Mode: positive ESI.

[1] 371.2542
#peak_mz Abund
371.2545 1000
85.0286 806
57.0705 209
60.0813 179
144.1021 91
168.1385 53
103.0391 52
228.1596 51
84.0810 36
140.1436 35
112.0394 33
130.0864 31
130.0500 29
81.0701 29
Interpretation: Likely formula C19H34N2O5 ([M+H]+, ion C19H35N2O5+). Confidence 0.77. Eluted at 217 s.
Possible structures for C19H34N2O5 [M+H]+ (probability): CCCCCCCC1=NOC(CC(=O)OC(CC(=O)[O-])C[N+](C)(C)C)C1 (in silico) 0.10; CCCCCCCC(N)=CC(=O)CC(=O)OC(CC(=O)[O-])C[N+](C)(C)C (in silico) 0.03; something else 0.87
Assigned peaks: 371.2545 C19H35N2O5+ (precursor); 228.1596 C12H22NO3+; 168.1385 C10H18NO+; 144.1021 C7H14NO2+; 140.1436 C9H18N+; 112.0394 C5H6NO2+; 103.0391 C4H7O3+; 85.0286 C4H5O2+; 84.0810 C5H10N+; 60.0813 C3H10N+; 57.0705 C4H9+

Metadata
Organism: Homo sapiens
Instrument: Q Exactive
Extract: methanol
Clinical group: healthy
Material: urine
Method: C18 positive ESI, Q Exactive
Study: Amerindians UrbanizationGradient
MassIVE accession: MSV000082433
